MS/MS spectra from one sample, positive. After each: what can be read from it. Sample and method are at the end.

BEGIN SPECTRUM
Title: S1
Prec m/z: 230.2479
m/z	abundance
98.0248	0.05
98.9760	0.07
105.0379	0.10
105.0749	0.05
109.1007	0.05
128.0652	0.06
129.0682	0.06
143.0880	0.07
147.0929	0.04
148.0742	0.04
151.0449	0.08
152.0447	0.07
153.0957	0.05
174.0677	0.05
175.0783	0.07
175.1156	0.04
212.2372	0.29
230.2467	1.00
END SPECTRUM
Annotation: Main product ions: 212.2372 C14H30N+, 109.1007 C8H13+. Ion formula probably C14H32NO+. Retention time: 4.9 min.

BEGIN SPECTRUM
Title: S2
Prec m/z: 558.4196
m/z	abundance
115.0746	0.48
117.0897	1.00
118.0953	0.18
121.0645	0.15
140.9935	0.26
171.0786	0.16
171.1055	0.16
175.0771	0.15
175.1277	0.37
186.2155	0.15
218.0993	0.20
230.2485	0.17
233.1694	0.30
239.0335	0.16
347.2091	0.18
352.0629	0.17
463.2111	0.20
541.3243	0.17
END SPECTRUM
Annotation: Ion formula probably C27H60NO10+. Much of the strong signal is not assigned to this ion. Retention time: 4.9 min.

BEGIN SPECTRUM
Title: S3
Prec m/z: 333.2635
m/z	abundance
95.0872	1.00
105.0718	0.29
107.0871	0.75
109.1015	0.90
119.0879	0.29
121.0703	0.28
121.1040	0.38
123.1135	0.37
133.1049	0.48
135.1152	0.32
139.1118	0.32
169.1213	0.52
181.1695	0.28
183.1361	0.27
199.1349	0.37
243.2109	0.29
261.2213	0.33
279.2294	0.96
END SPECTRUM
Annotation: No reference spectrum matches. No confident formula. Fragments with one fitting formula: 109.1015 C8H13+. Retention time: 5.0 min.

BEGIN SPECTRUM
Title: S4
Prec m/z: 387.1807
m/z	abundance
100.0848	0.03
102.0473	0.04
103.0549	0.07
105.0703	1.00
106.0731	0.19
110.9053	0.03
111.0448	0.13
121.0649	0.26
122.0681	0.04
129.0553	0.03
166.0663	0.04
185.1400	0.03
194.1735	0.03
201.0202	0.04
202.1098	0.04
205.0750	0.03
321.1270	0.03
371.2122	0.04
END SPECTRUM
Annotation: Fragments: 121.0649 C8H9O+, 105.0703 C8H9+. Ion C22H27O6+, likely [M+H]+ of C22H26O6; structure open. Confidence 0.85. Retention time: 5.0 min.
Ranked candidates for C22H26O6 [M+H]+: Cc1ccc(C2OC3COC(c4ccc(C)cc4)OC3C(C(O)CO)O2)cc1, p=0.51 | Cc1ccc(C2OCC(C3OC(c4ccc(C)cc4)OC3C(O)CO)O2)cc1, p=0.05 | Cc1ccc(C2OCC(C(O)C(O)C3COC(c4ccc(C)cc4)O3)O2)cc1, p=0.04 | something else, p=0.40

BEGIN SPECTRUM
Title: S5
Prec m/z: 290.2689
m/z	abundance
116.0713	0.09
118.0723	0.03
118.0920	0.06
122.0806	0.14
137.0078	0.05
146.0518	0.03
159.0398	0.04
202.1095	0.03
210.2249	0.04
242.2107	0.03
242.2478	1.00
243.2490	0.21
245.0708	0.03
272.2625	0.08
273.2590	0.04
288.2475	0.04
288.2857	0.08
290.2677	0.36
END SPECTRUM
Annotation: Peaks explained: 242.2478 C15H32NO+, 122.0806 C4H12NO3+, 116.0713 C5H10NO2+. Ion formula probably C16H36NO3+. Confidence 0.84. Retention time: 5.0 min.

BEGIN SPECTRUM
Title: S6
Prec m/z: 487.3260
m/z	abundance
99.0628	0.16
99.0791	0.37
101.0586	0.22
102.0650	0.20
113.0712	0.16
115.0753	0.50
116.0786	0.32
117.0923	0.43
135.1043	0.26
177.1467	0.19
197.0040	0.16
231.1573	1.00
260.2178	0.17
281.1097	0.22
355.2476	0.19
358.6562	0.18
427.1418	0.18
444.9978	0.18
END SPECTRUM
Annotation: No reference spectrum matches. No confident formula. Fragments with one fitting formula: 117.0923 C6H13O2+, 113.0712 C5H9N2O+, 102.0650 C3H8N3O+. Retention time: 5.1 min.

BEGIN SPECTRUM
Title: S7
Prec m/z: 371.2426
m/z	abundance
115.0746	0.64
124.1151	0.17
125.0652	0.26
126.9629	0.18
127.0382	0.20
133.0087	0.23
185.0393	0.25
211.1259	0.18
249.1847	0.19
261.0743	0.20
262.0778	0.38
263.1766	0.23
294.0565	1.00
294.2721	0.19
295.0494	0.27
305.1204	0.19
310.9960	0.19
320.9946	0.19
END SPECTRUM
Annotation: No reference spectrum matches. No confident formula. Retention time: 5.1 min.

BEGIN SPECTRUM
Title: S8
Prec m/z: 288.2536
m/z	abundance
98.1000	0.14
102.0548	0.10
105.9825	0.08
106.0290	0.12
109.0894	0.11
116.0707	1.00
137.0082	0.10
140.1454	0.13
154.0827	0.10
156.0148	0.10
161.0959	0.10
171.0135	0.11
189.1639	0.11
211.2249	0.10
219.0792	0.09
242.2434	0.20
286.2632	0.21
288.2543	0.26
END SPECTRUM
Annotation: Peaks explained: 189.1639 C14H21+, 116.0707 C5H10NO2+, 102.0548 C4H8NO2+. Ion C16H34NO3+, likely [M+H]+ of C16H33NO3; structure open. Confidence 0.86. Retention time: 5.1 min.

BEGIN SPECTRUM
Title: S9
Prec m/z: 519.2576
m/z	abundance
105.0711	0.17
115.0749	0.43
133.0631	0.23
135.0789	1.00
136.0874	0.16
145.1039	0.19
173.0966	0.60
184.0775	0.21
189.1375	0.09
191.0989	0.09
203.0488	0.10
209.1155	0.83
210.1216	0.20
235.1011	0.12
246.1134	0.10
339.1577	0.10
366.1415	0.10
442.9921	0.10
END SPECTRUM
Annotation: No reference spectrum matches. No confident formula. Fragments with one fitting formula: 105.0711 C8H9+. Retention time: 5.1 min.

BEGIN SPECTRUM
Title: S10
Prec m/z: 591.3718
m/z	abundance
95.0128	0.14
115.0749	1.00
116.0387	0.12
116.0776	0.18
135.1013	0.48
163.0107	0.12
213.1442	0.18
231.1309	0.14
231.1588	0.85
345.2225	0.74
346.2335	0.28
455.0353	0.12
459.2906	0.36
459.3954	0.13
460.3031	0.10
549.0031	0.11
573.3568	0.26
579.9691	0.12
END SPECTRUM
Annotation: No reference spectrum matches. No confident formula. Fragments with one fitting formula: 135.1013 C6H15O3+, 95.0128 C5H3O2+. Retention time: 5.1 min.

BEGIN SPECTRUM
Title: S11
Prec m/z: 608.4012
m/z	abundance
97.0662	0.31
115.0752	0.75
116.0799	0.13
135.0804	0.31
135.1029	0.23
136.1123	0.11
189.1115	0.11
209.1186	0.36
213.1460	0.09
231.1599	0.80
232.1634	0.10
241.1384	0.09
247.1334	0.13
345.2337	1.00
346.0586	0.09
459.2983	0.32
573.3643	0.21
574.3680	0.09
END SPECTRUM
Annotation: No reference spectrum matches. No confident formula. Losses from the precursor: H2O + NH3 to 573.3643. Fragments with one fitting formula: 136.1123 C9H14N+. Retention time: 5.1 min.

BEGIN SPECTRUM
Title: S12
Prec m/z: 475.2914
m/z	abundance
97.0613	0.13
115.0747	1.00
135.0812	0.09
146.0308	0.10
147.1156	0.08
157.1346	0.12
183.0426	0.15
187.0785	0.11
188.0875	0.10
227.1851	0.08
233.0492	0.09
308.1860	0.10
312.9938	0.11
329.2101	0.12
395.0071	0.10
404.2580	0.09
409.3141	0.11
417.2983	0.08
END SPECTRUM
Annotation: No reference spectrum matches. No confident formula. Fragments with one fitting formula: 157.1346 C8H17N2O+, 135.0812 C9H11O+. Retention time: 5.1 min.

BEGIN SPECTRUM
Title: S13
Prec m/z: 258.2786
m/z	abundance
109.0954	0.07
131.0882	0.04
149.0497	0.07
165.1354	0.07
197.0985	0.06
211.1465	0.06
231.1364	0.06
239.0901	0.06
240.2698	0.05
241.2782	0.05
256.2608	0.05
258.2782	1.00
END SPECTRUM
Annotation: Ion formula probably C16H36NO+. Retention time: 5.2 min.

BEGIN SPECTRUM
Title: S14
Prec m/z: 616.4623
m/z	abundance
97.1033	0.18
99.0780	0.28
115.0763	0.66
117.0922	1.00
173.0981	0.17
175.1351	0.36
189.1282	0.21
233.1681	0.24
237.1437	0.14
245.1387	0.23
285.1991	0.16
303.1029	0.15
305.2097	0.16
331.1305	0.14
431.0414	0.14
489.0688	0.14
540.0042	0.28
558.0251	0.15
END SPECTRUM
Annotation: Main product ions: 117.0922 C6H13O2+, 115.0763 C6H11O2+. Ion formula probably C30H66NO11+. Retention time: 5.2 min.

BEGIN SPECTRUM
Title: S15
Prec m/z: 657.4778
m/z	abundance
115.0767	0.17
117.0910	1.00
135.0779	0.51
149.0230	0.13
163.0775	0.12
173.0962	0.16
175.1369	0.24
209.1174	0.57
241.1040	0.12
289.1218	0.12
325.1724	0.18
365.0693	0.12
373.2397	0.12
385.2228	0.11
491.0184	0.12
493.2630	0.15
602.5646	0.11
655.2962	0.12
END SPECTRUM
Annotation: Ion formula probably C33H69O12+. Another ion of the same compound would help confirm this. Retention time: 5.5 min.

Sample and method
Species: Trachymyrmex septentrionalis fungus garden (with Leucoagaricus fungus)
Instrument: maXis
Run details: setting: Georgia (colony collection site); method: UPLC C18 reversed phase, maXis Q-TOF, ESI positive; latitude and longitude as deposited: 33.08 N, 81.77 W; health: healthy; material: fungus garden; extract: dichloromethane-methanol 2:1
Data set: Fungus-growing T. septentrionalis Gardens Extracts LC-MS/MS
